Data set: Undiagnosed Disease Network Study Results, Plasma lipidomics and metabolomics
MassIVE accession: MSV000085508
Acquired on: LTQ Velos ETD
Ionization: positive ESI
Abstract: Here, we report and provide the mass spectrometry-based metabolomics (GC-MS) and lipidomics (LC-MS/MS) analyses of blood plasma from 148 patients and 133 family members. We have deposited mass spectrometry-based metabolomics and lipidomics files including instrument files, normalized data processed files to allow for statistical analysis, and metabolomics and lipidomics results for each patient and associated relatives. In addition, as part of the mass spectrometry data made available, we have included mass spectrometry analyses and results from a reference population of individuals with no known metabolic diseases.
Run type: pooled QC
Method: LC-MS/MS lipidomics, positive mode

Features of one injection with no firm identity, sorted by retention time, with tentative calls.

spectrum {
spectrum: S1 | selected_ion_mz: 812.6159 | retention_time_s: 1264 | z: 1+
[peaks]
184.076:10000 (C12H10NO+)
185.050:365
751.617:311
752.583:1908
753.543:794 (C43H78O8P+)
}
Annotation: Likely formula C46H86NO8P ([M+H]+, ion C46H87NO8P+). Class: Glycerophospholipids. (p = 0.90)

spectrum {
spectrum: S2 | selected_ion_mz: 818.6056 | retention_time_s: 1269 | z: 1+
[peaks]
184.053:10000
550.343:1488 (C31H51O6P+•)
633.631:264
675.755:261
676.626:302
677.672:292
687.575:253
758.636:645
759.596:3904 (C46H82NO5P+•)
775.590:371
}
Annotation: Probably PC O-40:7, C48H84NO7P, as [M+H]+. This scan alone may not settle the call. (p = 0.79)

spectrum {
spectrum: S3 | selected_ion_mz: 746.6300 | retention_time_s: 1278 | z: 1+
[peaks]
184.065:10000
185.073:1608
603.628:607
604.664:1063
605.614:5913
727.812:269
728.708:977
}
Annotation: Ion formula probably C42H86N2O6P+. The selected precursor is its M+1 isotope peak. (p = 0.58)

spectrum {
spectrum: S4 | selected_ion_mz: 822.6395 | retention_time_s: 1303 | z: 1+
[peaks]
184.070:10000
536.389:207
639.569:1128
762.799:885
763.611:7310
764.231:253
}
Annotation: Ion formula probably C48H89NO7P+. This scan alone may not settle the call.

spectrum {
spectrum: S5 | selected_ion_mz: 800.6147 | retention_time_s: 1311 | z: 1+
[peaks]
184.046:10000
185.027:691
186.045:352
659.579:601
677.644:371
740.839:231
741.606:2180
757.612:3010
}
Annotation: Ion formula probably C45H87NO8P+. This scan alone may not settle the call.

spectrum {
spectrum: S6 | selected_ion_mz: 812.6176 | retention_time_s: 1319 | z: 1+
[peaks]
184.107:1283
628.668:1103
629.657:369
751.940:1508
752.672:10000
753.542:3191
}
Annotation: Composition C46H87NO8P+; not identified further. This scan alone may not settle the call. Some main peaks are unassigned, so the spectrum may be mixed.

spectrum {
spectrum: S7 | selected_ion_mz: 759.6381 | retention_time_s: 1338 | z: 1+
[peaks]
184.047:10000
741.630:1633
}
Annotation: Ion formula probably C43H88N2O6P+. This scan alone may not settle the call.

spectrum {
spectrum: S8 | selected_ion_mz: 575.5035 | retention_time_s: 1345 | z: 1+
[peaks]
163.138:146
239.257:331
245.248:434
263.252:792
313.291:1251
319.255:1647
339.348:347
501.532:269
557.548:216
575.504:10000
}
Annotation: Composition C37H67O4+; not identified further. This scan alone may not settle the call.

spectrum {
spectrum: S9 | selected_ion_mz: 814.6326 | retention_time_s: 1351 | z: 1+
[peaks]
184.036:10000 (C4H11NO5P+)
185.032:634
185.999:288
758.569:1261 (C42H81NO8P+)
795.660:562
796.662:385
814.628:1357 (precursor)
}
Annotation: Likely formula C46H88NO8P ([M+H]+, ion C46H89NO8P+). Class: Glycerophospholipids. (p = 0.83)

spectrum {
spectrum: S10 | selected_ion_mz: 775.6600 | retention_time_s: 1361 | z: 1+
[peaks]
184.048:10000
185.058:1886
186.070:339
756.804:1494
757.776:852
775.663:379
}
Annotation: Ion formula probably C44H90N2O6P+. The selected precursor is its M+2 isotope peak.

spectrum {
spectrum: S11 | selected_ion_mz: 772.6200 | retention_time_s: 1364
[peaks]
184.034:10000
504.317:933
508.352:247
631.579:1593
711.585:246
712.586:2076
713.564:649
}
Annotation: Composition C44H87NO7P+; not identified further. This scan alone may not settle the call. Some main peaks are unassigned, so the spectrum may be mixed.

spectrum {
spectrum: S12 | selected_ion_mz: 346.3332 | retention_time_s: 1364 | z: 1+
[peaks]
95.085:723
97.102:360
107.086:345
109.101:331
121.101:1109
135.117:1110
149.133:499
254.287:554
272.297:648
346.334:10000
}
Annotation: Formula candidates: C20H44NO3+ (score 0.21, explains 69%). Low-mass fragments fit 135.117 C10H15+, 121.101 C9H13+, 109.101 C8H13+, 107.086 C8H11+, 97.102 C7H13+, 95.085 C7H11+.

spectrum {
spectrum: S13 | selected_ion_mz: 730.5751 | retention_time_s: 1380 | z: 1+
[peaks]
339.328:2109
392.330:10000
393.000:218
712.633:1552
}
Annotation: Likely formula C41H80NO7P ([M+H]+, ion C41H81NO7P+). This scan alone may not settle the call. (p = 0.75)

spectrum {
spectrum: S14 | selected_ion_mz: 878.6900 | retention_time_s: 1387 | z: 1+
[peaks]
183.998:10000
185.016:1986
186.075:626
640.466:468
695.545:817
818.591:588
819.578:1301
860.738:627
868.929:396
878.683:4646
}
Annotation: Ion formula probably C52H95NO7P+. The selected precursor is its M+2 isotope peak.

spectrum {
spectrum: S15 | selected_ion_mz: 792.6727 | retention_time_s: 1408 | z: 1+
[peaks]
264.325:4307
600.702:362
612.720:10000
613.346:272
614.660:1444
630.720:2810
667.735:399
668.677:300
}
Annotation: Composition C48H90NO7+; not identified further. This scan alone may not settle the call. Some main peaks are unassigned, so the spectrum may be mixed.

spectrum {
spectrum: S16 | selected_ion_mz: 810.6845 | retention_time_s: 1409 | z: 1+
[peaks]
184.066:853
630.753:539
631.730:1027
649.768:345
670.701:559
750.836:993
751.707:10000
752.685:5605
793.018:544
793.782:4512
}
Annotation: Ion formula probably C48H92NO8+. This scan alone may not settle the call. Some main peaks are unassigned, so the spectrum may be mixed.

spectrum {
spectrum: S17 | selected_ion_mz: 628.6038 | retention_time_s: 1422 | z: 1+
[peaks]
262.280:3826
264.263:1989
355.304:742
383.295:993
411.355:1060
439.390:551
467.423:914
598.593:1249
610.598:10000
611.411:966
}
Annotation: Composition C42H78NO2+; not identified further. This scan alone may not settle the call.

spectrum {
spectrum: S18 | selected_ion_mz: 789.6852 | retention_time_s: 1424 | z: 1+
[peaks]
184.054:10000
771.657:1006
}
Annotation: Ion formula probably C45H94N2O6P+. This scan alone may not settle the call. Some main peaks are unassigned, so the spectrum may be mixed.

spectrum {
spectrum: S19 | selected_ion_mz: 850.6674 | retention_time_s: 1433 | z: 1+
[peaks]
184.060:1047 (C8H10NO4+)
666.683:244
667.676:414 (C47H87O+)
790.721:7065
791.633:10000 (C48H88O6P+)
}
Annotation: Probably PC O-42:5, C50H92NO7P, as [M+H]+. This scan alone may not settle the call. (p = 0.88)

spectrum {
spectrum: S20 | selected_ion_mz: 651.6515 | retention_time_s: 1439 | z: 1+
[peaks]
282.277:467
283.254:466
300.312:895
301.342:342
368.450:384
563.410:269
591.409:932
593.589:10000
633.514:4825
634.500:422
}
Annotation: Reads as inorganic or metal-containing ion. This scan alone may not settle the call. (p = 0.78)

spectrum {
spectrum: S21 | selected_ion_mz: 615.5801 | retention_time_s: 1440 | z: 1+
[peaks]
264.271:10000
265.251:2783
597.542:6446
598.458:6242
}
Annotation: Composition C38H76N2NaO2+; not identified further. Another ion of the same compound would help confirm this.

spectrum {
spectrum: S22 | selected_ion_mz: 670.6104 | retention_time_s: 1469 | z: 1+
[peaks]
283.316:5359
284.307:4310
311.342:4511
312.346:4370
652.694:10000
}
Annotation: Ion formula probably C42H81NNaO3+. Another ion of the same compound would help confirm this.

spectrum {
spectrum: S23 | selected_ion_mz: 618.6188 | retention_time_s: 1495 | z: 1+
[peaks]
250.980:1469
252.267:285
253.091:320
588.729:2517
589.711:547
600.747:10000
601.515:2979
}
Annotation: Composition C41H80NO2+; not identified further. This scan alone may not settle the call. Some main peaks are unassigned, so the spectrum may be mixed.

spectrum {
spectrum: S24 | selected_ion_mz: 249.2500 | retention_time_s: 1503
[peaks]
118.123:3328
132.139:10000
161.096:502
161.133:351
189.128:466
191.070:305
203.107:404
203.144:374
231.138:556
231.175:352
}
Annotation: No annotation.

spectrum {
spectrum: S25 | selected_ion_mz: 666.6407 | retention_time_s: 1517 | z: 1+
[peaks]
283.264:224
311.295:10000 (C20H39O2+)
312.299:1132
666.641:1841 (precursor)
}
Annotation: Ion formula probably C42H84NO4+. (p = 0.64).
Ranked candidates for C42H84NO4 [M]+: dimethylbis[2-(octadecanoyloxy)ethyl]azanium, CCCCCCCCCCCCCCCCCC(=O)OCC[N+](C)(C)CCOC(=O)CCCCCCCCCCCCCCCCC, p=0.30 | other, p=0.70

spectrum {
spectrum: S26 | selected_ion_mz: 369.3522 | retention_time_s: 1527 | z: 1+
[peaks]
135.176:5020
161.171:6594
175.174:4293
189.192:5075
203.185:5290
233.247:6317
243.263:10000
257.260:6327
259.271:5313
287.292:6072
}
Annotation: Composition C27H45+; not identified further. This scan alone may not settle the call. Some main peaks are unassigned, so the spectrum may be mixed.

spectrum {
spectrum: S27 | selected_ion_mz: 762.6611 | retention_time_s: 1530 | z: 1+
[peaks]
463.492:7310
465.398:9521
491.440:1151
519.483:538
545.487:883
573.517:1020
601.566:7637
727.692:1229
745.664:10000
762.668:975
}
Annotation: Composition C47H88NO6+; not identified further.

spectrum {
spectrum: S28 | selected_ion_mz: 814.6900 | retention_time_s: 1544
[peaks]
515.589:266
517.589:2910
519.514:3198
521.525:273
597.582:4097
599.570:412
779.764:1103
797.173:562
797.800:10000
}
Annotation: Ion formula probably C51H92NO6+. This scan alone may not settle the call. Some main peaks are unassigned, so the spectrum may be mixed.

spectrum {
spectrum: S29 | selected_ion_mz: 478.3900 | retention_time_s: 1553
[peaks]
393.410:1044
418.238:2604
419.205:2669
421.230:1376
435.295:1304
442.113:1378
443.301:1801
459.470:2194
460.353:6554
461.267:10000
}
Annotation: Ion formula probably C29H52NO4+. This scan alone may not settle the call.

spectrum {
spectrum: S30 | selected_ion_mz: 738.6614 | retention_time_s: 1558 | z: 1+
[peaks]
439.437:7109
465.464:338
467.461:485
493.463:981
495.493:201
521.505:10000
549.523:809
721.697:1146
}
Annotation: Composition C45H88NO6+; not identified further. This scan alone may not settle the call.

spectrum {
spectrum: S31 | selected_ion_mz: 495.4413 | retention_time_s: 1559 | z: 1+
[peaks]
95.085:4114 (C7H11+)
97.101:920 (C7H13+)
109.101:3511 (C8H13+)
123.117:1415 (C9H15+)
183.175:1962 (C12H23O+)
211.206:729 (C14H27O+)
239.238:1061 (C16H31O+)
383.141:850
439.204:1844
495.442:10000 (precursor)
}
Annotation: Ion formula probably C31H59O4+.

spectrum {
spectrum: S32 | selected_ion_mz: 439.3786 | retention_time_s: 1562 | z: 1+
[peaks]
95.086:7012 (C7H11+)
97.101:1078 (C7H13+)
109.101:6182 (C8H13+)
123.117:1880 (C9H15+)
127.112:1686 (C8H15O+)
155.143:1058 (C10H19O+)
183.175:4492 (C12H23O+)
327.079:1084
383.142:1506
439.379:10000 (precursor)
}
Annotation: Ion formula probably C27H51O4+. Class: Glycerolipids. (p = 0.80)

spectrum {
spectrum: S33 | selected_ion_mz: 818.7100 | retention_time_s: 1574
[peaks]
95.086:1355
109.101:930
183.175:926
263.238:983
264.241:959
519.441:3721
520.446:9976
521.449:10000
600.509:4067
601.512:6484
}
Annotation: Low-mass fragments fit 109.101 C8H13+, 95.086 C7H11+.

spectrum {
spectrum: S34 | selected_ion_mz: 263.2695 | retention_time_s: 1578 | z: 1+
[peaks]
104.992:248
132.139:10000 (C7H18NO+)
146.154:256
}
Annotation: Ion formula probably C14H35N2O2+. (p = 0.74)
